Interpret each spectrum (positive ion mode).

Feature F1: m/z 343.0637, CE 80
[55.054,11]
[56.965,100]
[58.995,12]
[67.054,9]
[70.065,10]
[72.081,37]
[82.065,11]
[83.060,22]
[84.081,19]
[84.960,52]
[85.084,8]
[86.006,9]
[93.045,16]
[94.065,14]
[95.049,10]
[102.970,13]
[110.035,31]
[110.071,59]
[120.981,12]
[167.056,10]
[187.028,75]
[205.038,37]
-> Low-mass fragments fit 110.071 C5H8N3+, 110.035 C4H4N3O+, 95.049 C6H7O+, 94.065 C6H8N+, 93.045 C5H5N2+, 84.081 C5H10N+, 83.060 C4H7N2+, 82.065 C5H8N+, 72.081 C4H10N+, 70.065 C4H8N+, 67.054 C5H7+, 55.054 C4H7+. Possible markers: 110.071 (histidine immonium), 84.081 (lysine or pipecolate immonium).

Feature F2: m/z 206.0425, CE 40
[55.935,7]
[56.965,5]
[61.040,10]
[68.050,3]
[72.961,5]
[80.050,3]
[81.034,3]
[84.960,11]
[85.963,3]
[88.022,3]
[90.972,6]
[93.960,7]
[95.061,15]
[102.970,3]
[116.997,3]
[120.971,4]
[132.042,100] C6H7NNaO+
[136.965,2]
[137.973,3]
[138.981,7]
[149.071,13]
[188.032,2]
-> Ion formula probably C8H9NNaO4+. (p = 0.53).

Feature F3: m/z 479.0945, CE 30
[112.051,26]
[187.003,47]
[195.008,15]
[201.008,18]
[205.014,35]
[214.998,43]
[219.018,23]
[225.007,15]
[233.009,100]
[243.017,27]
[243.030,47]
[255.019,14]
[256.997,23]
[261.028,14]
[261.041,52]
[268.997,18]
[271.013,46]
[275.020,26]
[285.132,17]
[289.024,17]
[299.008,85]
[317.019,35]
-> Low-mass fragments fit 112.051 C4H6N3O+. Candidate ion formulas, none certain: C17H21N4NaO9P+ 0.13.

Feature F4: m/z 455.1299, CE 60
[56.965,8]
[57.034,15] C3H5O+
[68.050,38] C4H6N+
[75.044,8] C3H7O2+
[80.095,3]
[84.045,100] C4H6NO+
[98.987,3]
[112.039,44] C5H6NO2+
[116.997,8]
[130.050,85] C5H8NO3+
[132.044,46] C8H6NO+
[140.047,3]
[140.152,3]
[140.844,3]
[150.991,4]
[160.029,3]
[163.039,3]
[172.995,3]
[178.226,3]
[316.295,3]
[323.082,3]
[452.845,3]
-> Ion formula probably C19H23N2O11+. This scan alone may not settle the call. (p = 0.70).

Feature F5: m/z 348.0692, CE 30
[70.029,9] C3H4NO+
[72.081,24] C4H10N+
[84.081,16] C5H10N+
[88.040,34] C3H6NO2+
[118.087,22]
[130.050,15] C5H8NO3+
[136.062,10]
[157.061,13]
[158.045,21] C6H8NO4+
[159.076,8]
[172.037,100] C8H7NNaO2+
[174.124,11]
[174.149,9]
[178.227,11]
[181.011,14] C6H6NaO5+
[185.056,58]
[187.107,9]
[199.021,28] C6H8NaO6+
[203.067,24]
[231.061,15]
[239.996,9]
[258.047,8]
-> Likely formula C14H15NO8 ([M+Na]+, ion C14H15NNaO8+). (p = 0.82).

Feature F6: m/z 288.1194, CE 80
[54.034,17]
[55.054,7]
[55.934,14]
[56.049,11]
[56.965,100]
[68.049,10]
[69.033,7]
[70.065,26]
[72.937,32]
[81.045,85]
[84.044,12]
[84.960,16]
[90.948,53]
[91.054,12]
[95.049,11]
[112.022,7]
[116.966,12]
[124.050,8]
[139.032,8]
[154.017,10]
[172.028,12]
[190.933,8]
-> Likely formula C11H17N3O6 ([M+H]+, ion C11H18N3O6+). Much of the strong signal is not assigned to this ion.

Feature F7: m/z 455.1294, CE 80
[56.049,5] C3H6N+
[56.965,21]
[57.034,26] C3H5O+
[68.050,46] C4H6N+
[75.044,26] C3H7O2+
[79.054,4] C6H7+
[84.045,100] C4H6NO+
[93.071,4]
[95.049,4] C6H7O+
[102.058,3]
[104.049,12] C7H6N+
[112.039,14] C5H6NO2+
[116.997,6]
[129.913,4]
[130.050,16] C5H8NO3+
[132.044,61] C8H6NO+
[135.007,7]
[184.989,14]
[203.000,4]
[296.862,4]
[360.977,4]
[415.353,4]
-> Ion formula probably C19H23N2O11+. This scan alone may not settle the call. (p = 0.70).

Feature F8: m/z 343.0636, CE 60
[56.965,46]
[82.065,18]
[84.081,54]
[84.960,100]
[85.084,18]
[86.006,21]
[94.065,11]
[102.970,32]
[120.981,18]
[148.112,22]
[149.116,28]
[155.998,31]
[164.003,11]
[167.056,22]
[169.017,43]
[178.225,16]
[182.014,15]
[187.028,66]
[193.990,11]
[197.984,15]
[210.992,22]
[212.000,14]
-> Low-mass fragments fit 167.056 C6H7N4O2+, 94.065 C6H8N+, 84.081 C5H10N+, 82.065 C5H8N+. Possible markers: 84.081 (lysine or pipecolate immonium).

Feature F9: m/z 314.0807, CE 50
[59.990,18] CH2NS+
[65.039,7] C5H5+
[67.054,13] C5H7+
[69.070,100] C5H9+
[70.065,11] C4H8N+
[74.006,13] C2H4NS+
[78.001,28] CH4NOS+
[86.006,8] C3H4NS+
[94.065,10] C6H8N+
[99.026,86] C5H7S+
[100.022,12] C4H6NS+
[127.021,23] C6H7OS+
[138.055,16] C7H8NO2+
[140.053,27] C7H10NS+
[140.071,24] C7H10NO2+
[142.032,9] C6H8NOS+
[144.012,12] C5H6NO2S+
[150.055,7] C8H8NO2+
[155.027,10] C6H7N2OS+
[166.032,9] C8H8NOS+
[170.027,44] C7H8NO2S+
[211.054,6] C9H11N2O2S+
-> Likely formula C12H15N3O5S ([M+H]+, ion C12H16N3O5S+). (p = 0.84).

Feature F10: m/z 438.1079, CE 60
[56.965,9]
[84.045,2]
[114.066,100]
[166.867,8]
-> Low-mass fragments fit 114.066 C4H8N3O+. Candidate ion formulas, none certain: C17H20N5O7S+ 0.09.

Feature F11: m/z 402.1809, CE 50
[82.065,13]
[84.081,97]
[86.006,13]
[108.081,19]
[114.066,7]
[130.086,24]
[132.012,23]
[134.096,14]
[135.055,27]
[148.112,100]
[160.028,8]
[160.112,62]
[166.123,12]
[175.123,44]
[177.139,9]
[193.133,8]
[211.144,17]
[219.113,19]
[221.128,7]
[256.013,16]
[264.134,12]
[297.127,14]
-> Low-mass fragments fit 166.123 C10H16NO+, 160.112 C11H14N+, 148.112 C10H14N+, 134.096 C9H12N+, 130.086 C6H12NO2+, 114.066 C4H8N3O+, 108.081 C7H10N+, 84.081 C5H10N+, 82.065 C5H8N+. Possible markers: 84.081 (lysine or pipecolate immonium). Candidate ion formulas, none certain: C16H28N5O5S+ 0.20.

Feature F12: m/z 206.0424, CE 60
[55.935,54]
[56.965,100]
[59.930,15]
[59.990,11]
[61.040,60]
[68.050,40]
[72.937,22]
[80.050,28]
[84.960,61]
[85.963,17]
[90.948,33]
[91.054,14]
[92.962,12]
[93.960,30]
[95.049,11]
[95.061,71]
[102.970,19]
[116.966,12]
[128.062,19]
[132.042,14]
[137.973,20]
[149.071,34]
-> Losses from the precursor: C2H2O3 to 132.042. Low-mass fragments fit 95.049 C6H7O+, 80.050 C5H6N+, 68.050 C4H6N+.

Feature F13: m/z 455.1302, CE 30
[68.050,3]
[84.045,4]
[112.039,9] C5H6NO2+
[130.050,100] C5H8NO3+
[132.045,14] C8H6NO+
[150.055,3]
-> Ion formula probably C19H23N2O11+. (p = 0.71).

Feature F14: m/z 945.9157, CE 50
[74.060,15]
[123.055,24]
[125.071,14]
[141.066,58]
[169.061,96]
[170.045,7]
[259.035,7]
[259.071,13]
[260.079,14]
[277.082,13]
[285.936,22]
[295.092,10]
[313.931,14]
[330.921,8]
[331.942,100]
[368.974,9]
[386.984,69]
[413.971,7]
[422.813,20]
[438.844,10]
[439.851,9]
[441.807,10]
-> Low-mass fragments fit 169.061 C7H9N2O3+, 141.066 C6H9N2O2+, 125.071 C6H9N2O+, 123.055 C6H7N2O+, 74.060 C3H8NO+.

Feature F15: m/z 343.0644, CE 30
[84.960,4]
[132.012,11]
[133.015,3]
[149.116,4]
[156.077,6]
[167.032,100] C6H8NaO4+
[167.057,4]
[178.227,3]
[181.012,4]
[187.028,5]
[199.022,11] C6H8NaO6+
[205.039,3]
[211.145,7]
[212.148,15]
[255.018,6]
[265.003,3]
[272.010,6]
[273.029,8]
[283.013,20]
[298.130,5]
[301.023,3]
[343.064,10] C12H16NaO10+ (precursor)
-> Likely formula C12H16O10 ([M+Na]+, ion C12H16NaO10+). (p = 0.89).

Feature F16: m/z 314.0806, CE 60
[58.995,8] C2H3S+
[59.990,27] CH2NS+
[65.039,15] C5H5+
[67.054,19] C5H7+
[69.070,100] C5H9+
[70.065,14] C4H8N+
[74.006,15] C2H4NS+
[78.001,26] CH4NOS+
[86.006,10] C3H4NS+
[94.065,11] C6H8N+
[95.049,7] C6H7O+
[97.011,7] C5H5S+
[98.006,7] C4H4NS+
[99.026,85] C5H7S+
[100.022,12] C4H6NS+
[110.060,6] C6H8NO+
[127.021,14] C6H7OS+
[138.055,9] C7H8NO2+
[140.053,19] C7H10NS+
[140.071,6] C7H10NO2+
[144.011,10] C5H6NO2S+
[170.027,11] C7H8NO2S+
-> Likely formula C12H15N3O5S ([M+H]+, ion C12H16N3O5S+). (p = 0.82).

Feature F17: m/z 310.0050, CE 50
[72.044,6]
[73.011,16] C3H5S+
[84.081,2]
[85.011,2]
[97.028,4]
[113.006,13] C5H5OS+
[117.982,7]
[125.023,3]
[133.977,3]
[135.956,4]
[141.001,100] C6H5O2S+
[147.956,3]
[148.936,7]
[149.972,2]
[150.055,3]
[161.972,12]
[167.016,2]
[179.982,3]
[219.905,3]
[219.977,4]
[237.988,16]
[255.998,4]
-> Ion formula probably C12H9ClN3O3S+. (p = 0.54).

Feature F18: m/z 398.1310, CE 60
[118.947,2]
[125.071,3]
[136.062,100] C5H6N5+
[136.958,3]
[137.046,2]
[154.969,4]
-> Ion formula probably C15H20N5O8+. (p = 0.69).

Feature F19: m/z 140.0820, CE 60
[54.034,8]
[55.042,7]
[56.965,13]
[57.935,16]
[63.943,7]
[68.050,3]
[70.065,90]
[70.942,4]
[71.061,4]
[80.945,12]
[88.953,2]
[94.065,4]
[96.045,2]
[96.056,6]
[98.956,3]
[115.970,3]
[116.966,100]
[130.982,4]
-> Likely formula C6H9N3O ([M+H]+, ion C6H10N3O+). Much of the strong signal is not assigned to this ion.

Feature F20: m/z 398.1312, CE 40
[136.062,100] C5H6N5+
[195.076,2]
[226.972,3]
-> Ion formula probably C15H20N5O8+. (p = 0.69).

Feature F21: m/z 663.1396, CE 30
[167.032,96] C6H8NaO4+
[181.011,4] C6H6NaO5+
[199.022,20] C6H8NaO6+
[218.957,5]
[248.858,4]
[270.292,4]
[297.177,4]
[298.024,4]
[311.062,19] C10H15O11+
[316.022,4]
[324.921,4]
[329.072,7] C10H17O12+
[343.065,100] C12H16NaO10+
[360.026,10]
[361.027,5]
[389.331,4]
[431.991,4]
[558.453,4]
[588.573,4]
[611.306,5]
[613.658,4]
[636.220,4]
-> Ion formula probably C24H32NaO20+. (p = 0.62).

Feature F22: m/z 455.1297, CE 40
[68.050,11] C4H6N+
[70.029,2]
[84.045,18] C4H6NO+
[112.039,24] C5H6NO2+
[116.997,4]
[122.027,2]
[130.050,100] C5H8NO3+
[132.044,21] C8H6NO+
[150.991,2]
[163.039,2]
[241.031,4]
[279.031,3]
-> Ion formula probably C19H23N2O11+. This scan alone may not settle the call. (p = 0.70).

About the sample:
Species named by the depositors: Homo sapiens
Project: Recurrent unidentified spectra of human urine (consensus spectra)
